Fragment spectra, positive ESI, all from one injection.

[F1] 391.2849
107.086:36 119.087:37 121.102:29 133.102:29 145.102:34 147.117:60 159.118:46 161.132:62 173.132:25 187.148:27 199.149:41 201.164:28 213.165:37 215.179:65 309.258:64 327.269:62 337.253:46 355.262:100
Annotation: The ion is C24H39O4+. Likely class: Steroids and steroid derivatives. Observed at 3.8 min.
Assigned peaks: 107.086 = C8H11+; 121.102 = C9H13+; 133.102 = C10H13+; 145.102 = C11H13+; 147.117 = C11H15+; 159.118 = C12H15+; 161.132 = C12H17+; 173.132 = C13H17+; 187.148 = C14H19+; 199.149 = C15H19+; 201.164 = C15H21+; 213.165 = C16H21+; 309.258 = C23H33+; 327.269 = C23H35O+; 337.253 = C24H33O+

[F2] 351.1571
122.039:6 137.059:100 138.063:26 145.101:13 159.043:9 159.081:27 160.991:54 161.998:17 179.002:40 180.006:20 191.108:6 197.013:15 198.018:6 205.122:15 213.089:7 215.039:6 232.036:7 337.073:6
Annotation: C20H24NaO4+; most likely C20H24O4 as [M+Na]+. No structure assigned. Some main peaks are unassigned, so the spectrum may be mixed. Observed at 4.2 min.

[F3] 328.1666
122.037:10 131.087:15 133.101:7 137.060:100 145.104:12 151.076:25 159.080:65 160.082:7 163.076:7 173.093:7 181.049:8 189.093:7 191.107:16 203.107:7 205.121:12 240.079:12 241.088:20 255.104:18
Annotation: By mass alone: 137.060 C8H9O2+, 133.101 C10H13+. Tentative formulas, best first: C18H22N3O3+ 0.21. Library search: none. Observed at 4.2 min.

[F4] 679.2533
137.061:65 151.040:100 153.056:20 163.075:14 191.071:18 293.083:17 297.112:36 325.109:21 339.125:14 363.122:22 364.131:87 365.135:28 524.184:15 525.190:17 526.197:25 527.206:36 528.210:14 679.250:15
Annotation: By mass alone: 153.056 C8H9O3+, 137.061 C8H9O2+. No formula scored well. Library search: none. Observed at 4.3 min.

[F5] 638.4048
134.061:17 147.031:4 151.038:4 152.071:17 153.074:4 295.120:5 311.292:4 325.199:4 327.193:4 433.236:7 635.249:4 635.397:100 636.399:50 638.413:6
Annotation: The ion is C38H56NO7+. A better scan would help confirm this. Some main peaks are unassigned, so the spectrum may be mixed. Observed at 4.6 min.

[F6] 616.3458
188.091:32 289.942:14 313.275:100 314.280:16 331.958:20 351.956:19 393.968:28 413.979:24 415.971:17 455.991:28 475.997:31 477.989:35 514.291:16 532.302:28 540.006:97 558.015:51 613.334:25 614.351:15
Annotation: The ion is C27H55NO12P+. Some main peaks are unassigned, so the spectrum may be mixed. Observed at 4.7 min.

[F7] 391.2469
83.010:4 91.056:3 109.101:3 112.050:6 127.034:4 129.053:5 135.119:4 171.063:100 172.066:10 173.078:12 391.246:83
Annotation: C21H36NaO5+; most likely C21H36O5 as [M+Na]+. No structure assigned. Observed at 4.8 min.
Assigned peaks: 129.053 = C4H10NaO3+; 171.063 = C6H12NaO4+; 391.246 = C21H36NaO5+ (precursor)

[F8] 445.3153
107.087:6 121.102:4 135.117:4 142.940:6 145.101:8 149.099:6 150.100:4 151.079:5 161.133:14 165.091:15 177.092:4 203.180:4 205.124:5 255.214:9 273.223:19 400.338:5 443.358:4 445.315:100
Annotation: By mass alone: 161.133 C12H17+, 121.102 C9H13+, 107.087 C8H11+. No formula scored well. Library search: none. Observed at 4.9 min.

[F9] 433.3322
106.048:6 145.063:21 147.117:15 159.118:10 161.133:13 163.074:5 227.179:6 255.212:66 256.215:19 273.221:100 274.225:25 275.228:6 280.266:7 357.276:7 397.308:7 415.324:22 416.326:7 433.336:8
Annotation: C27H45O4+; most likely C27H44O4 as [M+H]+. No structure assigned. Observed at 5.0 min.

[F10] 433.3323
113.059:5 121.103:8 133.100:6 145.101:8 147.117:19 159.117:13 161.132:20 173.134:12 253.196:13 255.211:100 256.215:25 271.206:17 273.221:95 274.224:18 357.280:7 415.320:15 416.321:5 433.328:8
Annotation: Tentatively Barbourgenin, CC1C2C(CC3C4CCC5CC(O)CCC5(C)C4CCC32C)OC12CCC(CO)CO2 or a related isomer (C27H44O4, [M+H]+). Observed at 5.1 min.
Assigned peaks: 113.059 = C6H9O2+; 121.103 = C9H13+; 145.101 = C11H13+; 147.117 = C11H15+; 159.117 = C12H15+; 161.132 = C12H17+; 173.134 = C13H17+; 255.211 = C19H27+; 271.206 = C19H27O+; 273.221 = C19H29O+; 357.280 = C24H37O2+; 433.328 = C27H45O4+ (precursor)

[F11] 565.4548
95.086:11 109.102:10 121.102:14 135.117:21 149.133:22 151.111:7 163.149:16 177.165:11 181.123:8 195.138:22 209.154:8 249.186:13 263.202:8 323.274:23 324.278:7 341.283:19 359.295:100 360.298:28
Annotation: By mass alone: 163.149 C12H19+, 149.133 C11H17+, 135.117 C10H15+, 121.102 C9H13+, 109.102 C8H13+, 95.086 C7H11+. No formula scored well. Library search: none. Observed at 5.2 min.

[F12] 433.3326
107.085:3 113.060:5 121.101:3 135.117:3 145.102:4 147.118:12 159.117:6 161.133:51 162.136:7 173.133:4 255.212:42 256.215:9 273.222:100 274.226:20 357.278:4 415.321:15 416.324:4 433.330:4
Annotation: Tentatively Barbourgenin, CC1C2C(CC3C4CCC5CC(O)CCC5(C)C4CCC32C)OC12CCC(CO)CO2 or a related isomer (C27H44O4, [M+H]+). Observed at 5.3 min.
Assigned peaks: 113.060 = C6H9O2+; 147.118 = C11H15+; 159.117 = C12H15+; 161.133 = C12H17+; 255.212 = C19H27+; 273.222 = C19H29O+; 415.321 = C27H43O3+; 433.330 = C27H45O4+ (precursor)

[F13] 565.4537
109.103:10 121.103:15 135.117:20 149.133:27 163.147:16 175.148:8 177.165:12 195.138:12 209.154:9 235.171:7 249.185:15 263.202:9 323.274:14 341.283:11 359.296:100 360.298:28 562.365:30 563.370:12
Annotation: By mass alone: 149.133 C11H17+, 135.117 C10H15+. No formula scored well. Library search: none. Observed at 5.3 min.

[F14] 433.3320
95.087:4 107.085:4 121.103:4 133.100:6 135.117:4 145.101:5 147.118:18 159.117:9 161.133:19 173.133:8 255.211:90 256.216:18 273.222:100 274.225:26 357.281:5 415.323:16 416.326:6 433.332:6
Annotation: Tentatively Barbourgenin, CC1C2C(CC3C4CCC5CC(O)CCC5(C)C4CCC32C)OC12CCC(CO)CO2 or a related isomer (C27H44O4, [M+H]+). Observed at 5.3 min.
Assigned peaks: 107.085 = C8H11+; 121.103 = C9H13+; 135.117 = C10H15+; 145.101 = C11H13+; 147.118 = C11H15+; 159.117 = C12H15+; 161.133 = C12H17+; 173.133 = C13H17+; 255.211 = C19H27+; 273.222 = C19H29O+; 357.281 = C24H37O2+; 415.323 = C27H43O3+; 433.332 = C27H45O4+ (precursor)

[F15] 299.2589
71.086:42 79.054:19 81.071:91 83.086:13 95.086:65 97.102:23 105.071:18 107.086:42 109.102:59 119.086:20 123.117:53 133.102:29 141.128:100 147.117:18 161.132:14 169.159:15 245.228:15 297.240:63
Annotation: [M+H]+ of C18H34O3; best candidate, uncertain: 10-Oxooctadecanoic acid, CCCCCCCCC(=O)CCCCCCCCC(=O)O. Likely class: Fatty Acyls. Observed at 5.8 min.
Structure candidates for C18H34O3 [M+H]+, most likely first: 65% 10-Oxooctadecanoic acid, CCCCCCCCC(=O)CCCCCCCCC(=O)O; 35% none of these
Assigned peaks: 71.086 = C5H11+; 79.054 = C6H7+; 81.071 = C6H9+; 83.086 = C6H11+; 95.086 = C7H11+; 97.102 = C7H13+; 105.071 = C8H9+; 107.086 = C8H11+; 109.102 = C8H13+; 119.086 = C9H11+; 123.117 = C9H15+; 133.102 = C10H13+; 141.128 = C9H17O+; 147.117 = C11H15+; 161.132 = C12H17+; 169.159 = C11H21O+
